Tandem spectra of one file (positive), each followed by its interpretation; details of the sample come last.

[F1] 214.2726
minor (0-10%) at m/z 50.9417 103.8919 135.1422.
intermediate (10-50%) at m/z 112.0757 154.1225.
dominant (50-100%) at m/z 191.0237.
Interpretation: No annotation. The spectrum may be mixed. Eluted at 16.4 min. CE 30.

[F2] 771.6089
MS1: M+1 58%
intermediate (10-50%) at m/z 57.0704 [C4H9+] 59.0608 95.0858 [C7H11+] 109.1013 [C8H13+] 182.1364 243.9387 247.9965 555.3814 577.5182 588.1996 599.4985 695.7154 700.6643.
dominant (50-100%) at m/z 195.0987 [C9H16NaO3+] 489.3534 515.3696 [C30H52NaO5+] 771.6088 [C46H84NaO7+ (precursor)].
Interpretation: Ion formula probably C46H84NaO7+. Eluted at 16.4 min. CE 30.

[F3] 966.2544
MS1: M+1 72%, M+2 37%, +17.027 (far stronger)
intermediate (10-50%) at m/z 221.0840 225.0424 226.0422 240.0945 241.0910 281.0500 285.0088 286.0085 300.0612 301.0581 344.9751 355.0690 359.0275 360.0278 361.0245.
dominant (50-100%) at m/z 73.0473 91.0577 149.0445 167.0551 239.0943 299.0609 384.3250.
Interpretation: Small ions: 149.0445 C5H9O5+. Eluted at 16.5 min. CE 30.

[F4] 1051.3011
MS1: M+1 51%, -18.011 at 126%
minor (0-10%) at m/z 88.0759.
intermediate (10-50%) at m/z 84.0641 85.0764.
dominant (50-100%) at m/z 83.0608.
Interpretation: Small ions: 88.0759 C4H10NO+, 85.0764 C4H9N2+, 83.0608 C4H7N2+. Eluted at 16.5 min. CE 30.

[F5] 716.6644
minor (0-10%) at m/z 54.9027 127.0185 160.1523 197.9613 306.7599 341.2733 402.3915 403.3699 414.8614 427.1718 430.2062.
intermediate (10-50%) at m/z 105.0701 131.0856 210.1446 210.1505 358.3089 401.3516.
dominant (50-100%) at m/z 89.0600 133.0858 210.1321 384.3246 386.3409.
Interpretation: Small ions: 133.0858 C6H13O3+, 131.0856 C10H11+, 105.0701 C8H9+, 89.0600 C4H9O2+. Commonly read as 133.0858 (polyethylene glycol unit), 89.0600 (polyethylene glycol unit), though other structures fit. The spectrum may be mixed. Eluted at 16.5 min. CE 30.

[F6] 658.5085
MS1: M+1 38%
minor (0-10%) at m/z 57.0308 61.9925 64.9947 82.9279 87.0446 [C4H7O2+] 161.9257 175.9282 182.9474 183.2116 [C13H27+] 269.7090 295.8728 302.0567 414.2933 560.5451 641.4801.
intermediate (10-50%) at m/z 105.0700 [C8H9+] 177.1118 [C8H17O4+] 358.3095 359.3127 385.3285.
dominant (50-100%) at m/z 89.0600 [C4H9O2+] 133.0858 [C6H13O3+].
Interpretation: Likely formula C33H68O11 ([M+NH4]+, ion C33H72NO11+). Eluted at 16.5 min. CE 30.
Possible structures for C33H68O11 [M+NH4]+ (probability): C13-Alcohol-10-ethoxylate, CCCCCCCCCCCCCOCCOCCOCCOCCOCCOCCOCCOCCOCCOCCO, p=30%; something else, p=70%

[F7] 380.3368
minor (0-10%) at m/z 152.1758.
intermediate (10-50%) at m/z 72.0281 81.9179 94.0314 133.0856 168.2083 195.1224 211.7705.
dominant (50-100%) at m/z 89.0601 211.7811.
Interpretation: Ion formula probably C20H46NO5+. This spectrum alone may not be enough to confirm it. Some main peaks are unassigned, so the spectrum may be mixed. Eluted at 16.5 min. CE 30.

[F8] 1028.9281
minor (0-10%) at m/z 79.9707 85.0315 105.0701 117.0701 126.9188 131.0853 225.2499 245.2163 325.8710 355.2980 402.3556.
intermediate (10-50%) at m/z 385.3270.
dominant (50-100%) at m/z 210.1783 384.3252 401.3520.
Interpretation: Small ions: 131.0853 C10H11+, 117.0701 C9H9+, 105.0701 C8H9+. Eluted at 16.5 min. CE 30.

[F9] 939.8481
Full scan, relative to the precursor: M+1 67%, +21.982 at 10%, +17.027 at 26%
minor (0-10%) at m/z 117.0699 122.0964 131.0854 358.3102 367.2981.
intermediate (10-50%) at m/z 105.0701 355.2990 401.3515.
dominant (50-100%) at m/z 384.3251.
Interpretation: Small ions: 131.0854 C10H11+, 117.0699 C9H9+, 105.0701 C8H9+. Eluted at 16.5 min. CE 30.

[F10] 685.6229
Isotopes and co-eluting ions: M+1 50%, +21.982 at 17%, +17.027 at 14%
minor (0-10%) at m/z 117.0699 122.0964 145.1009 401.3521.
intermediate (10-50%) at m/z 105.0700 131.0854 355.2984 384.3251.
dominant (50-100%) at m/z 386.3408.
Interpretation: Ion formula probably C44H81N2O3+. Eluted at 16.5 min. CE 30.

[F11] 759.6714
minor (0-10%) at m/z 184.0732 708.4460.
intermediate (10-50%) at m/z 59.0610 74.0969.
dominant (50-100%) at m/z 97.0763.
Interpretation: Small ions: 97.0763 C5H9N2+, 74.0969 C4H12N+. The spectrum may be mixed. Eluted at 16.6 min. CE 30.

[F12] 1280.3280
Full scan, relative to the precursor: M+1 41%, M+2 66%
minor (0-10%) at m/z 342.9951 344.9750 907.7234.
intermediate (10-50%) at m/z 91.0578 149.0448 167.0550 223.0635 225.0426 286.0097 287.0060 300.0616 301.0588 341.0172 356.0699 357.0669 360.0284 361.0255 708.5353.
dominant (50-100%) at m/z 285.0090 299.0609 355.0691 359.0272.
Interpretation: Likely siloxane background ion. Eluted at 16.6 min. CE 30.

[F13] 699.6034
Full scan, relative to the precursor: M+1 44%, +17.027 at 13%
minor (0-10%) at m/z 57.0704 [C4H9+] 95.0856 [C7H11+] 113.0965 [C7H13O+] 120.0810 [C8H10N+] 230.1531 284.6976 380.4360 382.3103 [C26H40NO+] 400.3484 401.3515 422.7140 552.7414 688.7324.
intermediate (10-50%) at m/z 117.0701 [C9H9+] 122.0965 [C8H12N+] 131.0855 [C10H11+] 145.1011 [C11H13+] 355.2993 [C25H39O+] 400.3204 [C26H42NO2+] 417.3465.
dominant (50-100%) at m/z 105.0701 [C8H9+] 384.3248.
Interpretation: Ion formula probably C44H79N2O4+. Eluted at 16.6 min. CE 30.
Possible structures for C44H78N2O4 [M+H]+ (probability): CCCCCCC(O)CC=CCCCCCCCC(=O)NCc1cccc(CNC(=O)CCCCCCCCCCC(O)CCCCCC)c1 (in silico), p=15%; something else, p=85%

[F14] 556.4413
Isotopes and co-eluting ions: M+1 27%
minor (0-10%) at m/z 91.0577 119.9464 133.0907 242.8424 405.9814.
intermediate (10-50%) at m/z 177.1121 [C8H17O4+] 210.1312.
dominant (50-100%) at m/z 89.0601 [C4H9O2+] 133.0858 [C6H13O3+] 210.1186.
Interpretation: Ion formula probably C28H62NO9+. Eluted at 16.6 min. CE 30.

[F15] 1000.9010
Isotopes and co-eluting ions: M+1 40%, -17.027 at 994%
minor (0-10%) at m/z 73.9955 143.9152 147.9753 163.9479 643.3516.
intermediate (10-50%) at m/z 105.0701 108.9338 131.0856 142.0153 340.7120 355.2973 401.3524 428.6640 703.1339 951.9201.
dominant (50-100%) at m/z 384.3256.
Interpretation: Small ions: 131.0856 C10H11+, 105.0701 C8H9+. Eluted at 16.6 min. CE 30.

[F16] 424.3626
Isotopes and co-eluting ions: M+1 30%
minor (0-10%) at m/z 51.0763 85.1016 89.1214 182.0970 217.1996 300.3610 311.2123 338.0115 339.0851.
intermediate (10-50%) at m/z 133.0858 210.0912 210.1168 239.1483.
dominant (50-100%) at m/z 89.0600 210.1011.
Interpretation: Ion formula probably C22H50NO6+. Eluted at 16.6 min. CE 30.

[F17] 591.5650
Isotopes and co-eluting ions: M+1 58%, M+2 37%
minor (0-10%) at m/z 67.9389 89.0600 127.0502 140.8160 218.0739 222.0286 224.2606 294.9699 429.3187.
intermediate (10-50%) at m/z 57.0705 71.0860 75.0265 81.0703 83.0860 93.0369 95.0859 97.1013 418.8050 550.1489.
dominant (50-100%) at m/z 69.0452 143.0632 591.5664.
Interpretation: Small ions: 127.0502 C5H7N2O2+, 97.1013 C7H13+, 95.0859 C7H11+, 89.0600 C4H9O2+, 83.0860 C6H11+, 81.0703 C6H9+, 71.0860 C5H11+, 69.0452 C3H5N2+. Eluted at 16.6 min. CE 30.

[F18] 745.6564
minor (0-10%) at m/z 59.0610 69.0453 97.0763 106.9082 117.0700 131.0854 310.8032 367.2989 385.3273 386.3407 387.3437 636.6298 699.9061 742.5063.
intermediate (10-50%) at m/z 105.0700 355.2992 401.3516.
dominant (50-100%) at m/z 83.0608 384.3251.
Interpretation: Small ions: 131.0854 C10H11+, 105.0700 C8H9+, 97.0763 C5H9N2+, 83.0608 C4H7N2+. Eluted at 16.6 min. CE 30.

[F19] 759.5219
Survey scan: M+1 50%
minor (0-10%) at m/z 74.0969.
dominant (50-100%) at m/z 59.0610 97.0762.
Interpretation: Small ions: 97.0762 C5H9N2+, 74.0969 C4H12N+. Eluted at 16.6 min. CE 30.

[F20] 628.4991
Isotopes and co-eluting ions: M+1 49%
minor (0-10%) at m/z 61.9072 157.8656 292.1732 354.6986 575.6661.
intermediate (10-50%) at m/z 87.0443 [C4H7O2+] 91.0577 223.0628 291.8923 299.0623 306.3252 355.0690.
dominant (50-100%) at m/z 89.0600 [C4H9O2+] 133.0857 [C6H13O3+].
Interpretation: [M+NH4]+ of C32H66O10; a weak lead is CCCCCCCCCCCCCCOCCOCCOCCOCCOCCOCCOCCOCCOCCO or something close to it. A better scan would help confirm this. Eluted at 16.6 min. CE 30.
Possible structures for C32H66O10 [M+NH4]+ (probability): CCCCCCCCCCCCCCOCCOCCOCCOCCOCCOCCOCCOCCOCCO, p=60%; something else, p=40%

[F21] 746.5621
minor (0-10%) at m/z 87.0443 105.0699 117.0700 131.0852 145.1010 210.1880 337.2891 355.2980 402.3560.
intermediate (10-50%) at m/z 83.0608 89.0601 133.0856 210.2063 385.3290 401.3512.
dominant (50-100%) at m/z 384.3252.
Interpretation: Small ions: 133.0856 C6H13O3+, 131.0852 C10H11+, 117.0700 C9H9+, 105.0699 C8H9+, 89.0601 C4H9O2+, 87.0443 C4H7O2+, 83.0608 C4H7N2+. Commonly read as 133.0856 (polyethylene glycol unit), 89.0601 (polyethylene glycol unit), though other structures fit. The spectrum may be mixed. Eluted at 16.6 min. CE 30.

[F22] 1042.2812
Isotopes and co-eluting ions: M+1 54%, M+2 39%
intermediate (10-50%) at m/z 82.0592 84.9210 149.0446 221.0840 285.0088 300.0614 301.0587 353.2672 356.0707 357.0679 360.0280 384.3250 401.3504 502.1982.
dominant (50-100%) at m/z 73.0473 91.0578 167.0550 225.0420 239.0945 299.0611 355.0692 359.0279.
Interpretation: Likely siloxane background ion. Eluted at 16.7 min. CE 30.

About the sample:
Acquired on: Thermo Q Exactive HF-X Orbitrap
Method: reversed phase C30, polarity switching
Run type: pooled QC
Run details: sec fraction: QC Pool; material: Blood (plasma); chromatography: Reversed phase; Thermo Accucore C30 (150 x 2.1 mm, 2.6 µm)
Data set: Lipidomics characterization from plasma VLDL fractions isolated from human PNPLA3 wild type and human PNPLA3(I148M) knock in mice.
